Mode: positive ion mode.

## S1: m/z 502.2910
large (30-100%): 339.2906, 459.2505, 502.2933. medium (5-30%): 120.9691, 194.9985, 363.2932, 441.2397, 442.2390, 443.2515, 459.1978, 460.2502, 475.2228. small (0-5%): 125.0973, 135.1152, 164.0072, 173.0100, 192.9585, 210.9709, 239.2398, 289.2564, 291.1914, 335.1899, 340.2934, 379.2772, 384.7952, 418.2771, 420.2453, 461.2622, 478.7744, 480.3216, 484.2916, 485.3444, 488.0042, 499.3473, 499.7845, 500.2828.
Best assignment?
Likely the lipid LPE 18:1 (C23H46NO7P, [M+Na]+). Confidence 0.74. It comes off at 7.5 min.
Annotated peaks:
120.9691 C2H2O4P+
125.0973 C8H13O+
339.2906 C21H39O3+
441.2397 C21H39NaO6P+ loss of C2H7NO
459.2505 C21H41NaO7P+ loss of C2H5N
502.2933 precursor

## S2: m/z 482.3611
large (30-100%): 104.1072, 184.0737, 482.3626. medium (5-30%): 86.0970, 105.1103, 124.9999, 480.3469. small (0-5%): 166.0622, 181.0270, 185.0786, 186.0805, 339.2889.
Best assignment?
Likely the lipid LPC O-16:0 (C24H52NO6P, [M+H]+). Confidence 0.75. It comes off at 7.5 min.
Annotated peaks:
86.0970 C5H12N+
104.1072 C5H14NO+
124.9999 C2H6O4P+
184.0737 C5H15NO4P+
482.3626 precursor

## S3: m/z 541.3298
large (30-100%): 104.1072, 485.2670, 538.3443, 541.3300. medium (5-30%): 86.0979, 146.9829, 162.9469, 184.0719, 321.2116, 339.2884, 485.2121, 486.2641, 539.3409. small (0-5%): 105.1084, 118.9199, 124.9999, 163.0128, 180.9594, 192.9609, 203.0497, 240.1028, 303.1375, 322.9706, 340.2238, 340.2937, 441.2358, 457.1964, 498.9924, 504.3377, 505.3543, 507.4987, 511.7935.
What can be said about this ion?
Mass differences fit C4H8 to 485.2670. By mass alone: 104.1072 C5H14NO+. Commonly read as 104.1072 (choline), though other structures fit. It comes off at 7.6 min.

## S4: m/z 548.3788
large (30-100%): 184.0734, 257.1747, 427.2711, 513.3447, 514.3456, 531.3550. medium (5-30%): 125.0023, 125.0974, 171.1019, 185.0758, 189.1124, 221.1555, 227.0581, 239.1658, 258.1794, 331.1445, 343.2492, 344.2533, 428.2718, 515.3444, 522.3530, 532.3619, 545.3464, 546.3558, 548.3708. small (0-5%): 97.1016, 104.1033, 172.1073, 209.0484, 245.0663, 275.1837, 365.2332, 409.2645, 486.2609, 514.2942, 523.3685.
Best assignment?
Mass differences fit NH3 to 531.3550. By mass alone: 125.0974 C8H13O+. It comes off at 7.7 min.

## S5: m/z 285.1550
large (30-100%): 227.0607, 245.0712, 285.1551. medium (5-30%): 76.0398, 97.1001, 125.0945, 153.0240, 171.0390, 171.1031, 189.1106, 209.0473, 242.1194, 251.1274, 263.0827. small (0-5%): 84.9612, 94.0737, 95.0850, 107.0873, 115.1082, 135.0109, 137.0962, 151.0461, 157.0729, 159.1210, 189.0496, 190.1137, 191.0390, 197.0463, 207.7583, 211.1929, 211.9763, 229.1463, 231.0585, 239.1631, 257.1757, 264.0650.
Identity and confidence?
By mass alone: 95.0850 C7H11+, 76.0398 C2H6NO2+. It comes off at 7.7 min.

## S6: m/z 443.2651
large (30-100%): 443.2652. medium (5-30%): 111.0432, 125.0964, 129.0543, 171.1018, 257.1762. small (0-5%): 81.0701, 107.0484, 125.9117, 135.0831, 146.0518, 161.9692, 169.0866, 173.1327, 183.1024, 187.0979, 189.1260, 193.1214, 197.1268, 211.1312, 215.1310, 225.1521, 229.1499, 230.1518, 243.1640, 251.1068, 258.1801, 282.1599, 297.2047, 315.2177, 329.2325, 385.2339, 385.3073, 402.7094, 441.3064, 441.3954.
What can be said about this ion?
Tentative composition C23H39O8+. It comes off at 7.8 min.

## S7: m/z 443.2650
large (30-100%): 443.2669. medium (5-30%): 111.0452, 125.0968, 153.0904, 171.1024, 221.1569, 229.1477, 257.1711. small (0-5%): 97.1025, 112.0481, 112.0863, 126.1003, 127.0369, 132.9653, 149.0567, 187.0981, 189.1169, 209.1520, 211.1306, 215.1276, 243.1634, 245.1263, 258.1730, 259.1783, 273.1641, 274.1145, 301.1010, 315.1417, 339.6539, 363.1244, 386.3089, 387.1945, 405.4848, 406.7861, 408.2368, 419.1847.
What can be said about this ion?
By mass alone: 171.1024 C9H15O3+, 125.0968 C8H13O+, 111.0452 C6H7O2+. It comes off at 7.8 min.

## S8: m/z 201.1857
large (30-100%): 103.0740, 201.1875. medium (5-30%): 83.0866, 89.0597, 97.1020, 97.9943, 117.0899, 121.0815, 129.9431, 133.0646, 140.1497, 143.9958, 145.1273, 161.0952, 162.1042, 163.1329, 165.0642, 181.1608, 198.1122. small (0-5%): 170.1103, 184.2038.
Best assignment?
By mass alone: 97.1020 C7H13+, 89.0597 C4H9O2+, 83.0866 C6H11+. Commonly read as 89.0597 (polyethylene glycol unit), though other structures fit. It comes off at 7.9 min.

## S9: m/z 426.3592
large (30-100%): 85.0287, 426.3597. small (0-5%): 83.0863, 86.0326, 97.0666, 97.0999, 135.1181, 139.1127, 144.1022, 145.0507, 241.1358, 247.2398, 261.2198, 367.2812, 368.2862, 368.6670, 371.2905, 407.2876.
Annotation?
Composition C25H48NO4+; not identified further. A better scan would help confirm this. Confidence 0.97. It comes off at 7.9 min.
Annotated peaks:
85.0287 C4H5O2+
144.1022 C7H14NO2+
426.3597 precursor

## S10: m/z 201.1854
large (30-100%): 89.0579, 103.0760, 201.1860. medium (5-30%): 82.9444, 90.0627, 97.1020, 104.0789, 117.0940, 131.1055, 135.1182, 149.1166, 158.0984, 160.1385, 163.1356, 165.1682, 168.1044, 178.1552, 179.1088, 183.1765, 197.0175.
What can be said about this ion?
Ion C12H25O2+, likely [M+H]+ of C12H24O2; structure open. It comes off at 7.9 min.

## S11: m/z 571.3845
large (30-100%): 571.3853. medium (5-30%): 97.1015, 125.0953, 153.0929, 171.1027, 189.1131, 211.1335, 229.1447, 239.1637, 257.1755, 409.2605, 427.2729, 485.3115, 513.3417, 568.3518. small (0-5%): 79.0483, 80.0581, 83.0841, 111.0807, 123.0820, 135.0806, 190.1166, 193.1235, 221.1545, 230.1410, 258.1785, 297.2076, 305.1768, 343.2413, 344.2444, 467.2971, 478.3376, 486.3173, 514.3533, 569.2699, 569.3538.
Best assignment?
Tentative composition C31H55O9+. Confidence 0.53. It comes off at 8.0 min.
Annotated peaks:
97.1015 C7H13+
111.0807 C7H11O+
135.0806 C9H11O+
171.1027 C9H15O3+
189.1131 C9H17O4+
193.1235 C12H17O2+
211.1335 C12H19O3+
221.1545 C14H21O2+
229.1447 C12H21O4+
239.1637 C14H23O3+
257.1755 C14H25O4+
297.2076 C17H29O4+
305.1768 C18H25O4+
409.2605 C23H37O6+
485.3115 C26H45O8+ loss of C5H10O
513.3417 C28H49O8+ loss of C3H6O
514.3533 C28H50O8+•
571.3853 precursor

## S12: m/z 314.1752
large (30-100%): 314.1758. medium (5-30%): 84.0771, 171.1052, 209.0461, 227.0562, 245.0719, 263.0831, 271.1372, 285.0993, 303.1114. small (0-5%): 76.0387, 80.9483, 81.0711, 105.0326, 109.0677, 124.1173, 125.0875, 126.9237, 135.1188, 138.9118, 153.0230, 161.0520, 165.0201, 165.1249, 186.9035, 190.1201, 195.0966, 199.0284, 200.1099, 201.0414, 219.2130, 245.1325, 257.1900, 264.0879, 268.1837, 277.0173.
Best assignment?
By mass alone: 81.0711 C6H9+, 76.0387 C2H6NO2+. It comes off at 8.0 min.

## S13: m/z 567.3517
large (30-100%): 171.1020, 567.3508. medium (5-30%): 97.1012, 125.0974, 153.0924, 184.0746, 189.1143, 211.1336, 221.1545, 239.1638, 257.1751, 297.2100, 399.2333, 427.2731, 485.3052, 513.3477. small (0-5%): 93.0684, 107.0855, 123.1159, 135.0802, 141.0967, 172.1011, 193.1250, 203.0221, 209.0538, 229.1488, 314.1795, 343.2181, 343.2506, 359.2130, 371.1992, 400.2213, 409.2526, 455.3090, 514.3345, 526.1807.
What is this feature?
By mass alone: 153.0924 C9H13O2+, 125.0974 C8H13O+, 107.0855 C8H11+, 97.1012 C7H13+. It comes off at 8.0 min.

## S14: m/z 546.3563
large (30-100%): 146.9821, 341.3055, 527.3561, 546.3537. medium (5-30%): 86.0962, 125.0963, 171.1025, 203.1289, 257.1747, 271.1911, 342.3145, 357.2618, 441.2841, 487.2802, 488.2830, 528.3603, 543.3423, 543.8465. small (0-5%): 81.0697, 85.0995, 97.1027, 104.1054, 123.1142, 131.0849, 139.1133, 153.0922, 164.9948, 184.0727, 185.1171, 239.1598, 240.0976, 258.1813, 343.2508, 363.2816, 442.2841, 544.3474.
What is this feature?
Likely the lipid LPC 18:0 or its isomer PC O-18:0 (C26H54NO7P, [M+Na]+). This ion alone may not settle the call. Confidence 0.85. It comes off at 8.0 min.
Annotated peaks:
81.0697 C6H9+
86.0962 C5H12N+
125.0963 C8H13O+
131.0849 C10H11+
146.9821 C2H5NaO4P+
153.0922 C9H13O2+
171.1025 C9H15O3+
185.1171 C10H17O3+
203.1289 C10H19O4+
257.1747 C14H25O4+
271.1911 C15H27O4+
341.3055 C21H41O3+
487.2802 C23H45NaO7P+ loss of C3H9N

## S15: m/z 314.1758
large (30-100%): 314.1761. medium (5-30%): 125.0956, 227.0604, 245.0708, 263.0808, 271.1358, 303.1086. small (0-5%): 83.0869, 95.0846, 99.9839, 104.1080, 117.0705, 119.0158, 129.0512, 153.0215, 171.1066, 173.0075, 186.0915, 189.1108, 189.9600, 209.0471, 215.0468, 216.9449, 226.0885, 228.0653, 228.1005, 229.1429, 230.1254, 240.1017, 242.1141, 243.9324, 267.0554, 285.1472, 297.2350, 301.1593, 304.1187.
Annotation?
Tentative composition C19H24NO3+. It comes off at 8.0 min.

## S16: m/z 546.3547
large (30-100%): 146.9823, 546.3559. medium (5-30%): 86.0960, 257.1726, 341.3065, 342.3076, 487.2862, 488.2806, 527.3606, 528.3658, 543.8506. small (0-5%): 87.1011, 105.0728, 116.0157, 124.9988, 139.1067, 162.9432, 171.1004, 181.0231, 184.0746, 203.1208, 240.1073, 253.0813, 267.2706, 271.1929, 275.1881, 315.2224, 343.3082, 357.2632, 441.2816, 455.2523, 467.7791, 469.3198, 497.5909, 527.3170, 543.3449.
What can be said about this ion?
Tentatively the lipid LPC 18:0 or its isomer PC O-18:0 (C26H54NO7P, [M+Na]+). Confidence 0.68. It comes off at 8.1 min.
Annotated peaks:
86.0960 C5H12N+
146.9823 C2H5NaO4P+
257.1726 C12H26NaO4+
267.2706 C18H35O+
341.3065 C21H41O3+
546.3559 precursor

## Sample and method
Source: Homo sapiens
Mass spectrometer: maXis 4G
Preparation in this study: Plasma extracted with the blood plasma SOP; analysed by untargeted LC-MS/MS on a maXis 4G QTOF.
Material: blood plasma
Clinical group: liver cirrhosis
Data set: Nobel twin study blood plasma
Tags: blood, serum, twins, NAFLD, Cirrhosis
